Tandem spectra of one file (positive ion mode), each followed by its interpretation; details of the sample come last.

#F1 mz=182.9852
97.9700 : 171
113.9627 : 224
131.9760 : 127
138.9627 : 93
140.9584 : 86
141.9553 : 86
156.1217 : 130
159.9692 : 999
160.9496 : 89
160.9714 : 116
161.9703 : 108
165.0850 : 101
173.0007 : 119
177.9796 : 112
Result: Reads as inorganic or metal-containing ion. RT = 297 s

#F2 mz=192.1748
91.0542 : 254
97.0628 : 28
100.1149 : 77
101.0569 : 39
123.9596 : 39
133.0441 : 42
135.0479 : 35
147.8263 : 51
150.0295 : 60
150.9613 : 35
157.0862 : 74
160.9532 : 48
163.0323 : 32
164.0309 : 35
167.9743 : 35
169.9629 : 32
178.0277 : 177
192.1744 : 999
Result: Tentative composition C13H22N+. RT = 96 s

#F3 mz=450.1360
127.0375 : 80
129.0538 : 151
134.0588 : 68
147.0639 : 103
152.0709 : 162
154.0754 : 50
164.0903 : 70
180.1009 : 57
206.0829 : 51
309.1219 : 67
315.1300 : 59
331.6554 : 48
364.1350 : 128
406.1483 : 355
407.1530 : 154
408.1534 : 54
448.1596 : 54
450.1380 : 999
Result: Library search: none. Formula: undetermined. Precursor loses CO2 to 406.1483, C3H2O3 to 364.1350. RT = 129 s

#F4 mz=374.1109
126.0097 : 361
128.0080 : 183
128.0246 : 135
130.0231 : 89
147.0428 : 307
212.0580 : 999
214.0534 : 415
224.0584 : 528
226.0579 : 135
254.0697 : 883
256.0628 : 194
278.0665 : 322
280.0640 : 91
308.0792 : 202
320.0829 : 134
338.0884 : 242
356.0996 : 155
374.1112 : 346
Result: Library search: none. Tentative formulas, best first: C14H21N3O7P+, score 0.44. Precursor loses H2O to 356.0996, 2 H2O to 338.0884, C6H10O5 to 212.0580. RT = 93 s

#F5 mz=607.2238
147.0439 : 69 = C9H7O2+
175.0395 : 119 = C10H7O3+
207.0659 : 999 = C11H11O4+
208.0695 : 102
369.1187 : 164 = C17H21O9+
386.1848 : 36
422.0655 : 34
Result: Tentative composition C26H39O16+. RT = 131 s

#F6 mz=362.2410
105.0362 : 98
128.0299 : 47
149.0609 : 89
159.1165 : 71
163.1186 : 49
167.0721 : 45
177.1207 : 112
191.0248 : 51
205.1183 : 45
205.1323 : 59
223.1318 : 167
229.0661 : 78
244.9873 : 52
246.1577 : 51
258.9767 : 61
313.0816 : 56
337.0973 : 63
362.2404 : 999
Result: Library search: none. Formula: undetermined. Fragments with one fitting formula: 159.1165 C12H15+. RT = 112 s

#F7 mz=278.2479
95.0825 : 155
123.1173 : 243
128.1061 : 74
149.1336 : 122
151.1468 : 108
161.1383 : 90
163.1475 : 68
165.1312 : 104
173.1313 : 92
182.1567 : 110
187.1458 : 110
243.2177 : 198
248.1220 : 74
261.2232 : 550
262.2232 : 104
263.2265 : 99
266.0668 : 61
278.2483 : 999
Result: A weak lead: FA 18:3 amide, C18H31NO, [M+H]+. RT = 383 s

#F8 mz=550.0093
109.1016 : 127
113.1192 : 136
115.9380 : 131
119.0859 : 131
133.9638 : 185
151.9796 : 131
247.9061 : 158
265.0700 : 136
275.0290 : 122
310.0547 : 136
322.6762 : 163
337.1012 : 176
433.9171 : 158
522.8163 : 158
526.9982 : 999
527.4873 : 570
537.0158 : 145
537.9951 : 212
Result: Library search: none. Formula: undetermined. Fragments with one fitting formula: 119.0859 C9H11+, 109.1016 C8H13+. RT = 133 s

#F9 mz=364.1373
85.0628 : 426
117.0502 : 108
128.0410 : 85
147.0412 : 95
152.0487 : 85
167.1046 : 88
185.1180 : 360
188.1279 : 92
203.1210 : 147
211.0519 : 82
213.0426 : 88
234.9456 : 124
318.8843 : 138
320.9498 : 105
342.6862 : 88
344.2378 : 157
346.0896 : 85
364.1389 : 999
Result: Tentative composition C16H23NNaO7+. This ion alone may not settle the call. RT = 103 s

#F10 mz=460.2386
129.0560 : 57
131.1096 : 100
133.0499 : 113 = C5H9O4+
145.0457 : 64
147.0394 : 59
149.0629 : 52
149.1175 : 999 = C7H17O3+
150.1229 : 96
163.0399 : 155 = C9H7O3+
200.0740 : 54
244.1045 : 54 = C7H18NO8+
277.0342 : 64
281.1732 : 57 = C16H25O4+ (loss of C2H13NO8)
295.1051 : 75
333.1584 : 85
373.1288 : 54
379.0688 : 52
458.2923 : 52
Result: Ion C18H38NO12+, likely [M+NH4]+ of C18H34O12; structure open. A better scan would help confirm this. RT = 96 s

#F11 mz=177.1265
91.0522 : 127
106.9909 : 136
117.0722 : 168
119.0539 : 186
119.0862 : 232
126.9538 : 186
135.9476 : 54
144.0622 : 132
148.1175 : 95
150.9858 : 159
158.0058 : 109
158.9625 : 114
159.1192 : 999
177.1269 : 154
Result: Tentative composition C12H17O+. RT = 257 s

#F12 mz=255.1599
109.0233 : 86
129.0958 : 57
135.0815 : 59 = C9H11O+ (loss of C5H12O3)
137.0961 : 148 = C9H13O+ (loss of C5H10O3)
137.1393 : 69
139.0818 : 54
147.0460 : 79
147.0763 : 62
155.0043 : 79
175.1459 : 99
193.0498 : 79
195.1381 : 999 = C12H19O2+ (loss of C2H4O2)
199.0950 : 62 = C10H15O4+ (loss of C4H8)
219.1372 : 62 = C14H19O2+ (loss of 2 H2O)
234.0151 : 64
234.8853 : 67
237.1426 : 91
255.1583 : 972 = C14H23O4+ (precursor)
Result: Ion C14H23O4+, likely [M+H]+ of C14H22O4; structure open. A better scan would help confirm this. RT = 290 s

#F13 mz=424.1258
115.0770 : 94
159.0700 : 87
176.0695 : 999 = C10H10NO2+
177.0713 : 270
197.0105 : 90
203.0816 : 141
210.0602 : 115 = C6H12NO7+
222.9324 : 97
289.1964 : 90
296.8955 : 105
331.2098 : 83
333.0475 : 87
336.9851 : 101
344.9672 : 87
400.9698 : 87
404.8772 : 126
412.1070 : 191
424.1218 : 119 = C19H22NO10+ (precursor)
Result: Tentative composition C19H22NO10+. A better scan would help confirm this. RT = 145 s

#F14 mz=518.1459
196.1121 : 45 = C14H14N+
229.0489 : 82 = C13H9O4+
230.0387 : 38
231.0494 : 63 = C9H11O7+
259.0962 : 259 = C15H15O4+
260.1007 : 73
273.0641 : 136
274.0284 : 54
274.0717 : 999 = C14H12NO5+
275.0762 : 140
507.5009 : 34
518.1430 : 266 = C28H24NO9+ (precursor)
Result: Ion C28H24NO9+, likely [M+H]+ of C28H23NO9; structure open. Class: Quinolines and derivatives. A better scan would help confirm this. RT = 349 s.
Structure candidates for C28H23NO9 [M+H]+, most likely first: COc1cc(O)c2c(=O)c3ccc(O)c(OC4c5c(ccc6ccc(=O)oc56)OC(C)(C)C4O)c3[nH]c2c1: 23%; something else: 77%

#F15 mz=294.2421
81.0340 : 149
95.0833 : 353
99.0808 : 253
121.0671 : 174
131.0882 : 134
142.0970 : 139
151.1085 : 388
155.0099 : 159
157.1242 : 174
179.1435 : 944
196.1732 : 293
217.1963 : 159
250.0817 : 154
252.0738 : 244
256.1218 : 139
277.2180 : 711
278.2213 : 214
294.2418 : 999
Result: Tentative composition C18H32NO2+. RT = 396 s

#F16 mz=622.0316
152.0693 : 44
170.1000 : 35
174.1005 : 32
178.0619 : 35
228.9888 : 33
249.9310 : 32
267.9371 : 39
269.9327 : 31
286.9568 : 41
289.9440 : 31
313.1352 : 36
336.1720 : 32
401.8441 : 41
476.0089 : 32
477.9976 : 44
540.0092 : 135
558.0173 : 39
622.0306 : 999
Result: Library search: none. Formula: undetermined. Precursor loses CH2O2 + H2O to 558.0173. RT = 405 s

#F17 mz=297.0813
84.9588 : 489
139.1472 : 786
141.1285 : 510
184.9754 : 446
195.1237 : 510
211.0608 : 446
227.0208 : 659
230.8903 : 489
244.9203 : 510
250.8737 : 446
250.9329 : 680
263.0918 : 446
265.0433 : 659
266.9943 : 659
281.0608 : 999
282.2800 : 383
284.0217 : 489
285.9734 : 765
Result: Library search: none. Formula: undetermined. Precursor loses H2S to 263.0918. RT = 393 s

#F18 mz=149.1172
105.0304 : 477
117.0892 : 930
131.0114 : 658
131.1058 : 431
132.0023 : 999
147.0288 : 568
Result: Tentative composition C7H17O3+. RT = 88 s

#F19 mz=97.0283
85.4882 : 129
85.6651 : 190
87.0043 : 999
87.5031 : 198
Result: Tentative composition C5H5O2+. Possibly formed in the source. Some main peaks are unassigned, so the spectrum may be mixed. RT = 126 s

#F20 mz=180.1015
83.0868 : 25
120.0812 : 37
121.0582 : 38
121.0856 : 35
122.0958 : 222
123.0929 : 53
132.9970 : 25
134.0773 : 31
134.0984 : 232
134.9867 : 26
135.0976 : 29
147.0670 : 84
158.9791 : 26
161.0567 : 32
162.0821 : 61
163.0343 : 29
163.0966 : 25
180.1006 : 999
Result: Ion C10H14NO2+, likely [M+H]+ of C10H13NO2; structure open. RT = 102 s

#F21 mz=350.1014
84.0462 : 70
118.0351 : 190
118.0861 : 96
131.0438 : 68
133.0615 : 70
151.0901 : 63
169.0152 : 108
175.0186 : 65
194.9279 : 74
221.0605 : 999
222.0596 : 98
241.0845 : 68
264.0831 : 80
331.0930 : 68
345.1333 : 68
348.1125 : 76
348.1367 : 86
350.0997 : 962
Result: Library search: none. Formula: undetermined. Precursor loses C5H7NO3 to 221.0605. Fragments with one fitting formula: 118.0861 C5H12NO2+. RT = 71 s

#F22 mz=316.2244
105.0348 : 169 = C7H5O+
149.0603 : 999 = C9H9O2+ (loss of C9H22NNa)
165.0909 : 61 = C10H13O2+ (loss of C8H18NNa)
174.9968 : 55
190.0149 : 58
210.0924 : 49
211.0749 : 52
219.1734 : 49
223.0625 : 151
269.0050 : 68
283.0929 : 77
283.1663 : 98
291.0219 : 68
296.0363 : 74
301.0571 : 74
302.1042 : 101
314.2801 : 55
316.2235 : 925 = C18H31NNaO2+ (precursor)
Result: Tentative composition C18H31NNaO2+. This ion alone may not settle the call. RT = 397 s

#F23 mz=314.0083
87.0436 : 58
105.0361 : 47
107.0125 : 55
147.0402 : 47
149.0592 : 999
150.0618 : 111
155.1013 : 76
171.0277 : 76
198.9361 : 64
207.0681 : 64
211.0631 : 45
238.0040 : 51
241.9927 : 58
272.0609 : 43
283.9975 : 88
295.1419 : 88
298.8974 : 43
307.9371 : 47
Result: Tentative composition C8H10ClN5NaO3S+. This ion alone may not settle the call. RT = 112 s

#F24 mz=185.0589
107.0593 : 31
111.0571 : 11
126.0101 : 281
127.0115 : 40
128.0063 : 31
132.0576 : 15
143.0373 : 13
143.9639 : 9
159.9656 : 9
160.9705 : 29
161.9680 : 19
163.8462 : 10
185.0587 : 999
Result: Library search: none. Tentative formulas, best first: C12H9O2+, score 0.14. RT = 45 s

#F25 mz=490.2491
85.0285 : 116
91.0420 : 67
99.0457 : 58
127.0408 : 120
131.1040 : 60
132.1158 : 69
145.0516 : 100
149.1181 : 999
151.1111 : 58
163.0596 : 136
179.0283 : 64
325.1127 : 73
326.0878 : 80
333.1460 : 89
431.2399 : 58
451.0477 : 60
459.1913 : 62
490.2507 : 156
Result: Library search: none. Formula: undetermined. Fragments with one fitting formula: 85.0285 C4H5O2+. RT = 90 s

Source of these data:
Organism: Citrus sinensis
MS platform: maXis 4G
Preparation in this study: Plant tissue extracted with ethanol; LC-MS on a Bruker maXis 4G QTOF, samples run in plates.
Hlb disease rating: 1
Health: Non-Survivor
Strain: Ruby Red
Material: Roots
Genotype: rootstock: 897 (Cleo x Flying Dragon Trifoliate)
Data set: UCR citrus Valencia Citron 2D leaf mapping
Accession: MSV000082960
